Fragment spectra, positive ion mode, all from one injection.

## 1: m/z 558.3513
104.1069: 999 = C5H14NO+
499.2784: 333 = C24H45NaO7P+ (C3H9N lost)
146.9818: 175 = C2H5NaO4P+
86.0966: 129 = C5H12N+
408.2016: 77
558.3519: 72 = C27H54NNaO7P+ (precursor)
353.3048: 61 = C22H41O3+
181.1507: 54
66.9284: 46
61.9741: 45
A weak lead: LPC 19:1, C27H54NO7P, [M+Na]+. Elutes at 6.8 min.

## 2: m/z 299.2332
83.0856: 999 = C6H11+
69.0702: 980 = C5H9+
97.1012: 862 = C7H13+
299.2332: 424 = C16H31N2O3+ (precursor)
55.0547: 374 = C4H7+
57.0704: 370 = C4H9+
111.1168: 327 = C8H15+ (C8H16N2O3 lost)
71.0858: 232 = C5H11+
95.0856: 105 = C7H11+
125.1327: 101 = C9H17+ (C7H14N2O3 lost)
85.1013: 97 = C6H13+
81.0701: 95 = C6H9+
67.0545: 61 = C5H7+
281.0804: 56
107.0854: 48 = C8H11+ (C8H20N2O3 lost)
109.1012: 39
123.1168: 29
119.0851: 27
Ion formula probably C16H31N2O3+. Elutes at 7.1 min.

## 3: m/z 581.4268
86.0965: 999 = C5H12N+
309.2535: 417 = C18H33N2O2+
337.2487: 259 = C19H33N2O3+
199.1807: 145 = C11H23N2O+
245.1855: 121 = C12H25N2O3+
224.1645: 85 = C13H22NO2+
227.1753: 76 = C12H23N2O2+
281.2584: 69 = C17H33N2O+
69.0702: 67 = C5H9+
141.1386: 60 = C8H17N2+
169.1353: 52
112.1120: 50 = C7H14N+
450.3347: 47
355.2603: 47 = C19H35N2O4+
152.1074: 43 = C9H14NO+
436.1295: 34
180.1757: 34
98.0045: 26
Ion formula probably C31H57N4O6+. Elutes at 7.1 min.

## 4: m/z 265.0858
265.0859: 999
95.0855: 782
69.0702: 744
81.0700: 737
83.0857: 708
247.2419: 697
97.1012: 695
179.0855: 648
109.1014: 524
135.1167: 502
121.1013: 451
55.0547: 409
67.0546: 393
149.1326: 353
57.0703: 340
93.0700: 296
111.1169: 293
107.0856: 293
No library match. Candidate ion formulas, none certain: C17H13O3+ 0.80. Under C17H13O3+: main product ions: 179.0855 C14H11+, 67.0546 C5H7+. Neutral losses: C3H2O3 to 179.0855. Elutes at 7.0 min.

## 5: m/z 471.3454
471.3454: 999 = C30H47O4+ (precursor)
383.3301: 213 = C27H43O+ (C3H4O3 lost)
95.0857: 175 = C7H11+
109.1010: 172 = C8H13+
453.3390: 119
105.0701: 96 = C8H9+
411.3275: 88
137.1327: 84 = C10H17+
191.1811: 82
383.2809: 81
119.0856: 80 = C9H11+
69.0702: 79 = C5H9+
265.9306: 75
106.8847: 71
177.1635: 70 = C13H21+
189.1619: 68
135.1161: 68 = C10H15+
Ion formula probably C30H47O4+. This scan alone may not settle the call. Elutes at 8.3 min.

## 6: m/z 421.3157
97.0284: 999 = C5H5O2+
71.0858: 682 = C5H11+
57.0703: 668 = C4H9+
75.0443: 599 = C3H7O2+
85.1012: 477 = C6H13+
57.0340: 443 = C3H5O+
69.0338: 370 = C4H5O+
153.0546: 367 = C8H9O3+
115.0389: 343 = C5H7O3+
87.0441: 192 = C4H7O2+
73.0287: 160 = C3H5O2+
191.0915: 150 = C8H15O5+
171.0649: 121 = C8H11O4+
145.0491: 112 = C6H9O4+
59.0495: 110 = C3H7O+
93.0546: 100 = C3H9O3+
133.0495: 70 = C5H9O4+
101.0598: 68 = C5H9O2+
C22H45O7+; most likely C22H44O7 as [M+H]+. No structure assigned. Elutes at 6.2 min.
Candidates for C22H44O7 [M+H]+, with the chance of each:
- CCCCCCCCCCCCCCOCC(O)COC1C(O)C(O)C(O)C1O (in silico) 0.14
- none of these 0.86

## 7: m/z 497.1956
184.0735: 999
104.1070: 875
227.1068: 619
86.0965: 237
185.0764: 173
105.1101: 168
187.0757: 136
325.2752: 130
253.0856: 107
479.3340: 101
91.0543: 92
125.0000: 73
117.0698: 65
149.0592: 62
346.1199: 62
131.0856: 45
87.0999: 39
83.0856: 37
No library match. Candidate ion formulas, none certain: C23H33N2O8S+ 0.11. Low-mass fragments fit 117.0698 C9H9+, 104.1070 C5H14NO+, 91.0543 C7H7+, 86.0965 C5H12N+. Possible markers: 104.1070 (choline). Elutes at 6.3 min.

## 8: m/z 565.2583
265.0858: 999 = C17H13O3+
187.0752: 826 = C12H11O2+
227.1066: 683 = C15H15O2+
91.0542: 228 = C7H7+
155.0491: 195 = C11H7O+
283.0961: 159 = C17H15O4+
463.1895: 137 = C31H27O4+ (C5H10O2 lost)
491.1859: 124 = C32H27O5+ (C4H10O lost)
117.0699: 117 = C9H9+
149.0597: 115 = C9H9O2+
519.2524: 101 = C35H35O4+ (CH2O2 lost)
321.1491: 63 = C21H21O3+
213.0913: 62 = C14H13O2+
358.1192: 58
121.0647: 57 = C8H9O+
131.0494: 54 = C9H7O+
167.0854: 53 = C13H11+
449.1749: 53 = C30H25O4+ (C6H12O2 lost)
Ion formula probably C36H37O6+. Elutes at 7.5 min.

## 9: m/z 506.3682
84.0445: 999 = C4H6NO+
336.2896: 315
144.0656: 279 = C6H10NO3+
126.0550: 235 = C6H8NO2+
414.3212: 226 = C23H44NO5+ (C3H8O3 lost)
104.1069: 198 = C5H14NO+
96.0443: 93 = C5H6NO+
163.1479: 54 = C12H19+
86.0967: 44 = C5H12N+
396.3117: 42 = C23H42NO4+ (C3H10O4 lost)
355.6577: 37
348.2883: 37
95.0860: 35
184.0724: 34
300.8594: 34
195.0020: 34
88.0392: 29
189.0914: 29
C26H52NO8+; most likely C26H51NO8 as [M+H]+. No structure assigned. Likely class: Organooxygen compounds. Elutes at 6.3 min.

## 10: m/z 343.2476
311.1613: 999
297.2981: 312
95.0856: 222 = C7H11+
81.0701: 200 = C6H9+
275.2010: 193 = C18H27O2+ (CH8O3 lost)
109.1013: 168 = C8H13+
67.0545: 149 = C5H7+
107.0854: 123 = C8H11+
133.1015: 122 = C10H13+
121.1009: 121 = C9H13+
105.0701: 115 = C8H9+
69.0700: 112 = C5H9+
119.0852: 111 = C9H11+
93.0702: 108 = C7H9+
123.1166: 105 = C9H15+
135.1164: 104 = C10H15+
145.1011: 101 = C11H13+ (C8H22O5 lost)
173.1331: 94 = C13H17+ (C6H18O5 lost)
Composition C19H35O5+; not identified further. Another ion of the same compound would help confirm this. Elutes at 6.1 min.

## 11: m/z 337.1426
281.0807: 999 = C17H13O4+ (C4H8 lost)
337.1431: 609 = C21H21O4+ (precursor)
269.0805: 554 = C16H13O4+ (C5H8 lost)
319.1324: 500 = C21H19O3+ (H2O lost)
69.0702: 144 = C5H9+
251.0700: 115 = C16H11O3+ (C5H10O lost)
200.0706: 98
95.0856: 90 = C7H11+
201.0737: 90
81.0700: 89 = C6H9+
301.1217: 69 = C21H17O2+ (2 H2O lost)
67.0546: 61 = C5H7+
109.1012: 59 = C8H13+
273.1278: 54 = C20H17O+ (CH2O2 + H2O lost)
107.0854: 46 = C8H11+
253.0861: 45 = C16H13O3+ (C5H8O lost)
121.1009: 45 = C9H13+
291.1379: 41 = C20H19O2+ (CH2O2 lost)
Ion formula probably C21H21O4+. Elutes at 6.1 min.

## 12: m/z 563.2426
319.1326: 999 = C21H19O3+
301.1221: 167 = C21H17O2+
291.1370: 128 = C20H19O2+
187.0741: 118
227.1070: 101 = C15H15O2+
273.1277: 76 = C20H17O+
517.2364: 71 = C35H33O4+ (CH2O2 lost)
125.0595: 61 = C7H9O2+
411.1565: 59
131.0493: 52 = C9H7O+
91.0542: 49 = C7H7+
213.0906: 49 = C14H13O2+
155.0489: 44 = C11H7O+
103.0539: 43 = C8H7+
288.1141: 42
337.1431: 42 = C21H21O4+
304.1087: 32
320.1353: 31
Ion formula probably C36H35O6+. Elutes at 6.8 min.

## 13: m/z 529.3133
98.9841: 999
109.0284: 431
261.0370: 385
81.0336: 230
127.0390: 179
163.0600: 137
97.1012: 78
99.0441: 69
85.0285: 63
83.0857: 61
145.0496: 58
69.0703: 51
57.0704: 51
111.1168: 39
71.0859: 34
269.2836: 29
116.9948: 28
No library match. Candidate ion formulas, none certain: C24H50O10P+ 0.37; C29H46NaO7+ 0.18. Low-mass fragments fit 163.0600 C6H11O5+, 145.0496 C6H9O4+, 127.0390 C6H7O3+, 109.0284 C6H5O2+, 99.0441 C5H7O2+, 97.1012 C7H13+, 85.0285 C4H5O2+, 83.0857 C6H11+, 81.0336 C5H5O+, 69.0703 C5H9+, 57.0704 C4H9+. Elutes at 6.0 min.

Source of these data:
Source given for the study: environmental samples
Instrument: Q Exactive
Method: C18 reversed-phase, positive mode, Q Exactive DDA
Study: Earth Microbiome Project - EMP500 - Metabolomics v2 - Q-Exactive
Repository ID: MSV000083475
